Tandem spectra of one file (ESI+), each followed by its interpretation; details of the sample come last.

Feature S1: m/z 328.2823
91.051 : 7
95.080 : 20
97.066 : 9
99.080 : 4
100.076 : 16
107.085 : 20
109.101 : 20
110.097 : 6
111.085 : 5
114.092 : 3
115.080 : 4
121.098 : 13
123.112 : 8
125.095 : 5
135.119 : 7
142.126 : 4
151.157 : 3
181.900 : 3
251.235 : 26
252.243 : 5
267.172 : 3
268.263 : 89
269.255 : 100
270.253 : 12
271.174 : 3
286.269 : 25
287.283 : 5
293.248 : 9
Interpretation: Tentative composition C19H38NO3+. This scan alone may not settle the call. (p = 0.81). It comes off at 1484 s.
Peak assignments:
- 97.066: C6H9O+
- 99.080: C6H11O+
- 100.076: C5H10NO+
- 107.085: C8H11+
- 109.101: C8H13+
- 110.097: C7H12N+
- 125.095: C8H13O+
- 251.235: C17H31O+ loss of C2H7NO2
- 268.263: C17H34NO+ loss of C2H4O2
- 293.248: C19H33O2+ loss of H2O + NH3

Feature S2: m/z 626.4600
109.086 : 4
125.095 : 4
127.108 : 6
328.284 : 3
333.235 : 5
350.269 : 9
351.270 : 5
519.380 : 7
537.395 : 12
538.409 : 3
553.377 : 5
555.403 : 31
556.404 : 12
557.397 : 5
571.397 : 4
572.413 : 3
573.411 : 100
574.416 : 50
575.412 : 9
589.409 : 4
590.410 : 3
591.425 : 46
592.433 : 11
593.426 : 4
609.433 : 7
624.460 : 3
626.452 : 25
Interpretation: Losses from the precursor: H2O + NH3 to 591.425. Formula candidates: C35H64NO8+ (91% of fragment height). Assuming C35H64NO8+: peaks explained: 609.433 C35H61O8+, 591.425 C35H59O7+, 573.411 C35H57O6+, 557.397 C31H57O8+, 555.403 C35H55O5+, 553.377 C31H53O8+, 537.395 C35H53O4+, 351.270 C18H39O6+, 350.269 C21H36NO3+, 125.095 C8H13O+. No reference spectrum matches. It comes off at 1488 s.

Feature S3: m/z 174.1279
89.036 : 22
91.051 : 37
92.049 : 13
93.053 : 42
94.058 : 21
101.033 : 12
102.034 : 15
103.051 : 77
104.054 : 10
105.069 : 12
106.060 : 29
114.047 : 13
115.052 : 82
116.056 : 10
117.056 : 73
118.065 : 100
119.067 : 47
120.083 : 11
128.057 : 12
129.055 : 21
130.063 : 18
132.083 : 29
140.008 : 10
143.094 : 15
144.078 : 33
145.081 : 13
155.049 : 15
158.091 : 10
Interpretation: C12H16N+; most likely C12H15N as [M+H]+. No structure assigned. Some main peaks are unassigned, so the spectrum may be mixed. It comes off at 1489 s.

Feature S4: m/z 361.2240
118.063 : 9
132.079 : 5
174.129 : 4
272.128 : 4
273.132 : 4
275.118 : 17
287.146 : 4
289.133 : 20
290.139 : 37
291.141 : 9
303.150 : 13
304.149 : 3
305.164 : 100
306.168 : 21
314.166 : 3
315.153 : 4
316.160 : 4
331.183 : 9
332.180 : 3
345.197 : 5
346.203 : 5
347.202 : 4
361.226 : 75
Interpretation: Formula candidates: C24H29N2O+ (72% of fragment height). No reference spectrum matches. It comes off at 1490 s.

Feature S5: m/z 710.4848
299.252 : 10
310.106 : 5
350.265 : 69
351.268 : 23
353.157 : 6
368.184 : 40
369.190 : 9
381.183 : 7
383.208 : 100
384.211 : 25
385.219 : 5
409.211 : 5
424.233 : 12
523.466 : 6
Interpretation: Formula candidates: C39H68NO10+ (93% of fragment height). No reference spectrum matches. It comes off at 1491 s.

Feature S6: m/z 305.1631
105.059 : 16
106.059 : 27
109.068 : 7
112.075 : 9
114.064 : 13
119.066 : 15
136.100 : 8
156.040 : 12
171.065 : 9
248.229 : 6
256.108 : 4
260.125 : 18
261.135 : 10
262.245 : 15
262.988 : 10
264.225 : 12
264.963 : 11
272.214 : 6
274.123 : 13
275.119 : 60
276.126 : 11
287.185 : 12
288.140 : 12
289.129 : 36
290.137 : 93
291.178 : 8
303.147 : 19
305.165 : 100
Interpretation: Formula candidates: C20H21N2O+ (48% of fragment height). The first would be C20H20N2O as [M+H]+. Assuming C20H21N2O+: assigned ions: 289.129 C19H17N2O+, 288.140 C20H18NO+, 275.119 C18H15N2O+, 274.123 C19H16NO+, 261.135 C18H17N2+, 256.108 C19H14N+, 112.075 C6H10NO+. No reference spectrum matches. It comes off at 1494 s.

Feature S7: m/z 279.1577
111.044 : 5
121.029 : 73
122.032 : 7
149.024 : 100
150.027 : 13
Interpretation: C16H23O4+; most likely C16H22O4 as [M+H]+. No structure assigned. Likely class: Benzene and substituted derivatives. (p = 1.00). It comes off at 1496 s.
Peak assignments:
- 111.044: C6H7O2+
- 121.029: C7H5O2+
- 149.024: C8H5O3+
Structure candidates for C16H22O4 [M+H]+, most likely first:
- Dibutyl phthalate, CCCCOC(=O)c1ccccc1C(=O)OCCCC 30%
- Diisobutyl phthalate, CC(C)COC(=O)c1ccccc1C(=O)OCC(C)C 12%
- MEHP, CCCCC(CC)COC(=O)c1ccccc1C(=O)O 3%
- something else 55%

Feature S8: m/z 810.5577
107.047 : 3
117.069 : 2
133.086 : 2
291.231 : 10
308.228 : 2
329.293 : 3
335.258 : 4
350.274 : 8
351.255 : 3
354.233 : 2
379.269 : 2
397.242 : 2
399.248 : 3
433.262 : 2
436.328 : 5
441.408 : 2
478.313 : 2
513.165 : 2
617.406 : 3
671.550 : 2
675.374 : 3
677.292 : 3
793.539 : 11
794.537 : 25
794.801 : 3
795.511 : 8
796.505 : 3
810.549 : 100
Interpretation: C41H80NO14+; most likely C41H76O14 as [M+NH4]+. No structure assigned. This scan alone may not settle the call. (p = 0.82). It comes off at 1507 s.
Peak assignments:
- 107.047: C7H7O+
- 117.069: C9H9+
- 133.086: C6H13O3+
- 291.231: C19H31O2+
- 335.258: C21H35O3+
- 379.269: C19H39O7+
- 397.242: C18H37O9+
- 399.248: C25H35O4+
- 436.328: C22H46NO7+
- 441.408: C31H53O+
- 617.406: C29H61O13+
- 671.550: C39H75O8+
- 810.549: C41H80NO14+ precursor
Structure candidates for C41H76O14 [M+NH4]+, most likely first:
- CCCCCCCCCc1ccc(OCCOCCOCCOCCOCCOCCOCCOCCOCCOCCOCCOCCOCCO)cc1 42%
- CCC(C)CCC(CC)c1ccc(OCCOCCOCCOCCOCCOCCOCCOCCOCCOCCOCCOCCOCCO)cc1 3%
- something else 55%

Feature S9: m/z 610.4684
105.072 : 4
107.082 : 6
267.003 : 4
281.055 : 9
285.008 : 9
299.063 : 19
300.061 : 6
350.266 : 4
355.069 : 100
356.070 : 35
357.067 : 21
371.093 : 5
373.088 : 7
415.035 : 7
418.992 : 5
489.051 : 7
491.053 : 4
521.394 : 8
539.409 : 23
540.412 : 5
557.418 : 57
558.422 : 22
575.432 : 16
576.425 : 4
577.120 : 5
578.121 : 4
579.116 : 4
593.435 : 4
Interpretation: C35H64NO7+; most likely C35H60O7 as [M+NH4]+. No structure assigned. Some main peaks are unassigned, so the spectrum may be mixed. It comes off at 1507 s.

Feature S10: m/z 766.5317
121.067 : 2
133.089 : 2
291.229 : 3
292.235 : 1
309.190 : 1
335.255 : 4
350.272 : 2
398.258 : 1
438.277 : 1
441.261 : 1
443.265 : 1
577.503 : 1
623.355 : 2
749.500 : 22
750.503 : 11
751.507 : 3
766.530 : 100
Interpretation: Tentative composition C39H76NO13+. (p = 0.82). It comes off at 1513 s.
Peak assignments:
- 291.229: C19H31O2+
- 309.190: C14H29O7+
- 335.255: C21H35O3+
- 577.503: C33H69O7+
- 623.355: C30H55O13+
- 749.500: C39H73O13+ loss of NH3
- 766.530: C39H76NO13+ precursor

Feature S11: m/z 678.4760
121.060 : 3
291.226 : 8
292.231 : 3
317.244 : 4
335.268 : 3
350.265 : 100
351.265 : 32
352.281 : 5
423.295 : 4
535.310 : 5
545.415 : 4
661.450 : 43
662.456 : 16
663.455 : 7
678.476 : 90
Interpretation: Tentative composition C35H68NO11+. This scan alone may not settle the call. (p = 0.82). It comes off at 1513 s.
Peak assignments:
- 350.265: C21H36NO3+
- 351.265: C25H35O+
- 352.281: C21H38NO3+
- 423.295: C21H43O8+
- 535.310: C26H47O11+
- 661.450: C35H65O11+ loss of NH3
- 678.476: C35H68NO11+ precursor

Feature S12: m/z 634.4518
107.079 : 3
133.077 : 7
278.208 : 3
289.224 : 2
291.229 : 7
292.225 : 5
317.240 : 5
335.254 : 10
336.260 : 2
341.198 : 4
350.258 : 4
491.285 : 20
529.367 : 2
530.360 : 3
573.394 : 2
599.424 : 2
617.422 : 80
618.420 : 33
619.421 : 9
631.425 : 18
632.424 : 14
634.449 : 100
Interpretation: Tentative composition C33H64NO10+. This scan alone may not settle the call. (p = 0.87). It comes off at 1519 s.
Peak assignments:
- 291.229: C19H31O2+
- 292.225: C18H30NO2+
- 335.254: C21H35O3+
- 491.285: C24H43O10+
- 617.422: C33H61O10+ loss of NH3
- 618.420: C32H60NO10+ loss of CH4
- 634.449: C33H64NO10+ precursor

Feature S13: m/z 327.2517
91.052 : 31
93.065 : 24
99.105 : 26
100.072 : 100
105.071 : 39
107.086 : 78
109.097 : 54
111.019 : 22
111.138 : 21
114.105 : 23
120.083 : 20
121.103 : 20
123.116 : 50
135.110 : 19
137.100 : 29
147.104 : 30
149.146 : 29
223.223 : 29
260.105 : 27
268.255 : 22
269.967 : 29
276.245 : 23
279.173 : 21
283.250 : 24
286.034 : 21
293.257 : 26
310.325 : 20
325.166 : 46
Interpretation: By mass alone: 135.110 C5H15N2O2+, 107.086 C8H11+. No confident formula. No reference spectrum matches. It comes off at 1520 s.

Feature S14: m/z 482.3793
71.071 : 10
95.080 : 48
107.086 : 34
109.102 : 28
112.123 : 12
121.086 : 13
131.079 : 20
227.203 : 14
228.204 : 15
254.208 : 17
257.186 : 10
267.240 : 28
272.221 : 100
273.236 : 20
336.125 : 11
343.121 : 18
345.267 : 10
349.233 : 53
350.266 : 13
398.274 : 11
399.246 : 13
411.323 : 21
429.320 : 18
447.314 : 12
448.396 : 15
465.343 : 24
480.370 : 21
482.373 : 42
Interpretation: By mass alone: 131.079 C5H11N2O2+, 109.102 C8H13+, 107.086 C8H11+. No confident formula. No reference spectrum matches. It comes off at 1521 s.

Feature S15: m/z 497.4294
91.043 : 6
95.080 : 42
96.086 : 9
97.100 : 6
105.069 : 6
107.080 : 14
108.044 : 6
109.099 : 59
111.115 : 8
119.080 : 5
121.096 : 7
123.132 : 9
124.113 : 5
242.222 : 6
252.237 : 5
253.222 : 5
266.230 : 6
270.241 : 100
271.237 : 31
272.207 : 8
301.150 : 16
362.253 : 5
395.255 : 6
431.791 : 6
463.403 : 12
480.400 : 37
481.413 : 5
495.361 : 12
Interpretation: Losses from the precursor: NH3 to 480.400. By mass alone: 111.115 C8H15+, 97.100 C7H13+. No confident formula. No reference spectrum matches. It comes off at 1536 s.

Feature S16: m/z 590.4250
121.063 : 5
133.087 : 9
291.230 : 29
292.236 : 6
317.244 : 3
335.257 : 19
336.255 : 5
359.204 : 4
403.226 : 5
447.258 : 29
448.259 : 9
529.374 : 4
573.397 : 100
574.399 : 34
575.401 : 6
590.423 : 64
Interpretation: Tentative composition C31H60NO9+. (p = 0.57). It comes off at 1540 s.
Peak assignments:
- 121.063: C8H9O+
- 291.230: C19H31O2+
- 359.204: C18H31O7+
- 403.226: C20H35O8+
- 447.258: C22H39O9+
- 529.374: C29H53O8+ loss of C2H7NO
- 573.397: C31H57O9+ loss of NH3
- 590.423: C31H60NO9+ precursor
Structure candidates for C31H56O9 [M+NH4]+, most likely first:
- CCCCCCCCCc1ccc(OCCOCCOCCOCCOCCOCCOCCOCCO)cc1 13%
- CCCCCCC(C)(C)c1ccc(OCCOCCOCCOCCOCCOCCOCCOCCO)cc1 7%
- something else 80%

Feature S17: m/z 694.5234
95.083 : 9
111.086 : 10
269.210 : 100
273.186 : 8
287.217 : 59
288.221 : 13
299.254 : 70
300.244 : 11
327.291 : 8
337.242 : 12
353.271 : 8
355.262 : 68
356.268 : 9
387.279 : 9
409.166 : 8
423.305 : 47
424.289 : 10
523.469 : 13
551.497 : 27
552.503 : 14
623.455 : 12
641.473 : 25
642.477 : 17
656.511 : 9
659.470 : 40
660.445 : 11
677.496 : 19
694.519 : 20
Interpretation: Losses from the precursor: NH3 to 677.496. Formula candidates: C35H72N3O10+ (90% of fragment height). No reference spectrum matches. It comes off at 1542 s.

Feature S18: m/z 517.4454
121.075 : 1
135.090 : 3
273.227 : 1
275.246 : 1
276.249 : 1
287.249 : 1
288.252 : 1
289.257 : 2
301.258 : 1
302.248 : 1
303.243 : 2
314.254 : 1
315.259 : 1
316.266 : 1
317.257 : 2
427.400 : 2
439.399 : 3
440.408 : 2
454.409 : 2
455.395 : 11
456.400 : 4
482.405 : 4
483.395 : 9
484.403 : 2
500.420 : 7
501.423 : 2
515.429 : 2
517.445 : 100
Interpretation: Losses from the precursor: NH3 to 500.420, H2O + NH3 to 482.405, C6H6 to 439.399. Formula candidates: C31H57N4O2+ (91% of fragment height). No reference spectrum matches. It comes off at 1543 s.

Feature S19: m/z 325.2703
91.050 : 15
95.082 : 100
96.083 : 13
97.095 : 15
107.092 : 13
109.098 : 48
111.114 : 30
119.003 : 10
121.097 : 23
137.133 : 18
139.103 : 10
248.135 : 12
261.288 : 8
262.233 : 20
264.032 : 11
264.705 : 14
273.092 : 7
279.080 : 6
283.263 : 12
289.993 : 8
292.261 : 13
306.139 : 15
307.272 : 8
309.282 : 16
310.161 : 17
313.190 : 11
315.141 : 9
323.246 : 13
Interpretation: By mass alone: 137.133 C10H17+. No confident formula. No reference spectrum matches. It comes off at 1544 s.

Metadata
Organism or sample type: Bacteria (unidentified marine isolate)
Acquired on: micrOTOF-Q II
Preparation in this study: Cultures in A1 liquid medium extracted with ethyl acetate; reverse phase C18 LC-MS on micrOTOF-Q II, electrospray positive mode.
Sample metadata: extract: ethyl acetate; medium: A1 liquid medium; insecticidal activity class: C; material: bacterial culture extract; method: C18 reverse phase, ESI positive, micrOTOF-Q II
Project: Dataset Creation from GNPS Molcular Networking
Tags: Marine, Bacteria
